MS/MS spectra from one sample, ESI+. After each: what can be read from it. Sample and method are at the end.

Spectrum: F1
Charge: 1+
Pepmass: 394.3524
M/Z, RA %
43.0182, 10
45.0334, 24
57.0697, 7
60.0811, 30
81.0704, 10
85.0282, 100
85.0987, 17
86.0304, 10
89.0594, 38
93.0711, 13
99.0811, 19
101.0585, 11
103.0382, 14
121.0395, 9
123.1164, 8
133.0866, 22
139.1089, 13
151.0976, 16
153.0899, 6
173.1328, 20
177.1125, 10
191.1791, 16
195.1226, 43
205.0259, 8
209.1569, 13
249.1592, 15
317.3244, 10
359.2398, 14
Best ion formula, uncertain: C21H48NO5+. (p = 0.57). RT = 3.2 min.
Peak formulas, by exact mass: 43.0182 C2H3O+ | 45.0334 C2H5O+ | 57.0697 C4H9+ | 81.0704 C6H9+ | 85.0282 C4H5O2+ | 99.0811 C6H11O+ | 101.0585 C5H9O2+ | 103.0382 C4H7O3+ | 123.1164 C9H15+ | 153.0899 C9H13O2+ | 173.1328 C13H17+ | 191.1791 C14H23+ | 195.1226 C8H19O5+

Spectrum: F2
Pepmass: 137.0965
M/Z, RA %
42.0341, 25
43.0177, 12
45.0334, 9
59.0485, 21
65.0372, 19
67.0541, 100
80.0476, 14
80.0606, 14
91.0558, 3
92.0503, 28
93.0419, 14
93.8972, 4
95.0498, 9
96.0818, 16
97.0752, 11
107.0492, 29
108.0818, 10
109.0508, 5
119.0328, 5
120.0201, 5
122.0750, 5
Best ion formula, uncertain: C9H13O+. (p = 0.88). RT = 3.2 min.
Peak formulas, by exact mass: 43.0177 C2H3O+ loss of C7H10 | 45.0334 C2H5O+ loss of C7H8 | 59.0485 C3H7O+ loss of C6H6 | 67.0541 C5H7+ loss of C4H6O | 95.0498 C6H7O+ loss of C3H6 | 107.0492 C7H7O+ loss of C2H6

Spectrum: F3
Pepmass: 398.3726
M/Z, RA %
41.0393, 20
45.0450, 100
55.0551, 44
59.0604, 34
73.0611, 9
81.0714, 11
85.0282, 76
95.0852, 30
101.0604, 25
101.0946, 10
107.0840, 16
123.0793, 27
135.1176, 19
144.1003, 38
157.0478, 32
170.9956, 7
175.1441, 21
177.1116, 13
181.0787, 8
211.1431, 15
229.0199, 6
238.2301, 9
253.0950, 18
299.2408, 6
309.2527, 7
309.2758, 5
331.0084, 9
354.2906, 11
By mass alone: 135.1176 C10H15+, 101.0604 C5H9O2+, 95.0852 C7H11+, 85.0282 C4H5O2+, 59.0604 C2H7N2+, 55.0551 C4H7+, 41.0393 C3H5+. RT = 3.3 min

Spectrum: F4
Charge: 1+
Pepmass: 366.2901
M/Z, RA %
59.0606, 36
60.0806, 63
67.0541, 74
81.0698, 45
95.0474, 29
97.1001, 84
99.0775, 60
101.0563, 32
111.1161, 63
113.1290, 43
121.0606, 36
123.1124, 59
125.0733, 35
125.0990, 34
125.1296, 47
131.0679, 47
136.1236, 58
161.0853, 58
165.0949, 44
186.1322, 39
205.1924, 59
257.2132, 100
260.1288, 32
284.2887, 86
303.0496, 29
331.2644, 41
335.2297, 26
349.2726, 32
By mass alone: 111.1161 C8H15+, 97.1001 C7H13+, 81.0698 C6H9+, 67.0541 C5H7+, 60.0806 C3H10N+, 59.0606 C2H7N2+. RT = 3.3 min

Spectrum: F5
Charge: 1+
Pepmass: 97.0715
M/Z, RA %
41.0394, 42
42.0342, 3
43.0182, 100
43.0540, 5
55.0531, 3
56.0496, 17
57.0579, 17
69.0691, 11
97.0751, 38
Not annotated. RT = 3.3 min

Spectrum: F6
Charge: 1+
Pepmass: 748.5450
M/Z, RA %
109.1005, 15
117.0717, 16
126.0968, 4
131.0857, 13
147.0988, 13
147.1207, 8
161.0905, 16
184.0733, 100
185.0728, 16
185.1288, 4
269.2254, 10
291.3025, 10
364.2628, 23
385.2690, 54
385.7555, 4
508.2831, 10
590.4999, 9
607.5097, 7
By mass alone: 131.0857 C10H11+, 109.1005 C8H13+. RT = 3.7 min

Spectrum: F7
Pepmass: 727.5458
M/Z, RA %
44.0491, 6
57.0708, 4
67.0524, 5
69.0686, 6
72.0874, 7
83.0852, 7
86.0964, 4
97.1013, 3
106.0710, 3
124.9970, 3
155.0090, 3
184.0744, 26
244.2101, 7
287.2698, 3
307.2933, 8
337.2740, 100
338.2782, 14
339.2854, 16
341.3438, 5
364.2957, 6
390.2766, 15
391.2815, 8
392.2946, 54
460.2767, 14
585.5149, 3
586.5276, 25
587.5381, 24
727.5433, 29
Formula candidates: C38H76N2NaO9+, score 0.10. Losses from the precursor: C2H8NO4P to 586.5276. By mass alone: 83.0852 C6H11+, 69.0686 C5H9+, 44.0491 C2H6N+. RT = 4.1 min

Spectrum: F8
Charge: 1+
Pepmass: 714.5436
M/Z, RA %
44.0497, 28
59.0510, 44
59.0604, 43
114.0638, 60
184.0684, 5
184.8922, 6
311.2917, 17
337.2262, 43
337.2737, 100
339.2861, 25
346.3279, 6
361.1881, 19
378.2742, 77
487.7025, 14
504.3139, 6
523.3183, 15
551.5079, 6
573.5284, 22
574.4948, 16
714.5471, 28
By mass alone: 59.0604 C2H7N2+, 44.0497 C2H6N+. RT = 4.1 min

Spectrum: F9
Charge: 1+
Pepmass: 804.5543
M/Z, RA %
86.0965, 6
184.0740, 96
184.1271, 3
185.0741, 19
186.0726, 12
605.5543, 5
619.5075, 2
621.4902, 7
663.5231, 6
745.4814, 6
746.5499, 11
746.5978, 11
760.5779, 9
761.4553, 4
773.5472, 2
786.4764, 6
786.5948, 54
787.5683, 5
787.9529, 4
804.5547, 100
Likely formula C46H78NO8P ([M+H]+, ion C46H79NO8P+). Class: Glycerophospholipids. (p = 0.77). RT = 4.3 min.
Peak formulas, by exact mass: 86.0965 C5H12N+ | 745.4814 C43H70O8P+ loss of C3H9N | 804.5547 precursor

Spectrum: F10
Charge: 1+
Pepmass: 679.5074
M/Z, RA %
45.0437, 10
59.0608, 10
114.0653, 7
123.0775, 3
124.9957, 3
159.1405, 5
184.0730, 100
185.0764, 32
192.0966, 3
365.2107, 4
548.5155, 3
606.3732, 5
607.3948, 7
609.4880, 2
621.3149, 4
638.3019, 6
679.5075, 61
By mass alone: 114.0653 C4H8N3O+, 59.0608 C2H7N2+. RT = 4.3 min

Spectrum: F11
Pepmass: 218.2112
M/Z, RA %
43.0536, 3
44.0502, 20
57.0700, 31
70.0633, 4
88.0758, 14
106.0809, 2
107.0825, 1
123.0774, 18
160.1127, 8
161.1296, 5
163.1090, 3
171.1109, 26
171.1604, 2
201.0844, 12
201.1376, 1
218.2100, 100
Likely formula C12H27NO2 ([M+H]+, ion C12H28NO2+). RT = 4.3 min

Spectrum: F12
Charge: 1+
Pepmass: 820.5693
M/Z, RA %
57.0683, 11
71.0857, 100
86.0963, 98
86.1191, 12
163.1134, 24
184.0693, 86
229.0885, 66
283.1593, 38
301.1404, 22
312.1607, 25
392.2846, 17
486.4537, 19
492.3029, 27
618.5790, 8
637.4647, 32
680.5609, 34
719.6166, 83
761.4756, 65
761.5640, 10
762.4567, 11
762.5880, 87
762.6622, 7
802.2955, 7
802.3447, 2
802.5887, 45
Best ion formula, uncertain: C43H83NO11P+. RT = 4.5 min

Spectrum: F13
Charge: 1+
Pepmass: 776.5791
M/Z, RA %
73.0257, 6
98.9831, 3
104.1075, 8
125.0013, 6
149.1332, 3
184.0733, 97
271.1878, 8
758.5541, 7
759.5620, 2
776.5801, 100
A weak lead: PC 34:1;O, C42H82NO9P, [M+H]+. (p = 0.57). RT = 4.6 min.
Peak formulas, by exact mass: 104.1075 C5H14NO+ | 776.5801 precursor

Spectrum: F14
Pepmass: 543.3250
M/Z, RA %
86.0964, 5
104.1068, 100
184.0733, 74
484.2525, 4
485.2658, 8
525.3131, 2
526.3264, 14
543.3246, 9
Formula candidates: C34H43N2O4+, score 0.23. By mass alone: 104.1068 C5H14NO+. RT = 5.0 min

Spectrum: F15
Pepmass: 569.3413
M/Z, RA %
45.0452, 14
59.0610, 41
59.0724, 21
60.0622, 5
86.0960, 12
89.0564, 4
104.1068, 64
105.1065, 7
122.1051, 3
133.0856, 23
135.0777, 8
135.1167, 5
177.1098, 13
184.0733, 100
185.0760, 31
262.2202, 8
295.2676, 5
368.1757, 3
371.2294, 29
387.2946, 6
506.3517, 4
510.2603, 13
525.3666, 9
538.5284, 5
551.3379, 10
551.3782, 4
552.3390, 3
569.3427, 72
By mass alone: 135.1167 C10H15+, 104.1068 C5H14NO+, 86.0960 C5H12N+, 59.0610 C2H7N2+. RT = 5.0 min

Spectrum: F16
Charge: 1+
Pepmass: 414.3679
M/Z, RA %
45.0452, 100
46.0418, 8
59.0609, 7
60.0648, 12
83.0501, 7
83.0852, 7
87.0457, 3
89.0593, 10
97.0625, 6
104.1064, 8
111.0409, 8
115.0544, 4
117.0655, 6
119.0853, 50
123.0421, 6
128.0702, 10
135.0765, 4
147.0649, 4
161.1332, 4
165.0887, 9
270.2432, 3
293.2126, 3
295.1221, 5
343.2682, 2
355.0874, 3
Formula candidates: C23H48N3O3+, score 0.23. By mass alone: 119.0853 C9H11+, 104.1064 C5H14NO+, 89.0593 C4H9O2+, 83.0852 C6H11+, 83.0501 C5H7O+, 59.0609 C2H7N2+. RT = 5.0 min

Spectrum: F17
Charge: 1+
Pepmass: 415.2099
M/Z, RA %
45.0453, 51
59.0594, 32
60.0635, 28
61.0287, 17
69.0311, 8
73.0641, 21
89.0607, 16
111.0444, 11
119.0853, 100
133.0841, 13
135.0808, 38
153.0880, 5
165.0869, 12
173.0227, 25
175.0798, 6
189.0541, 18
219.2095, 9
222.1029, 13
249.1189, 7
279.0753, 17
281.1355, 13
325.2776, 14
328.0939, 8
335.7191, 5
Best ion formula, uncertain: C24H31O6+. (p = 0.66). RT = 5.2 min.
Peak formulas, by exact mass: 61.0287 C2H5O2+ | 73.0641 C4H9O+ | 111.0444 C6H7O2+ | 119.0853 C9H11+ | 135.0808 C9H11O+ | 189.0541 C11H9O3+ | 219.2095 C16H27+ | 222.1029 C16H14O+•

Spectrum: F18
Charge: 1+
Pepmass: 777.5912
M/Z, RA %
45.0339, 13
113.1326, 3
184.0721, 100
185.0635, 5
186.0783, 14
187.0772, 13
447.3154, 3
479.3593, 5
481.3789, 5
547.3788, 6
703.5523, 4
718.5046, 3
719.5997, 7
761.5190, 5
Likely formula C45H81N2O6P ([M+H]+, ion C45H82N2O6P+). (p = 0.74). RT = 5.3 min.
Peak formulas, by exact mass: 45.0339 C2H5O+ | 479.3593 C24H52N2O5P+ | 703.5523 C42H76N2O4P+ loss of C3H6O2

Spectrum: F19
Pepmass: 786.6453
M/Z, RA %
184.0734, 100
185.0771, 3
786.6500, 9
Likely formula C44H85N2O6P ([M+NH4]+, ion C44H89N3O6P+). (p = 0.72). RT = 5.6 min

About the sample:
Organism or sample type: Homo sapiens
Acquired on: 6545 Q-TOF LC/MS
Dose: 2 uL injection
Project: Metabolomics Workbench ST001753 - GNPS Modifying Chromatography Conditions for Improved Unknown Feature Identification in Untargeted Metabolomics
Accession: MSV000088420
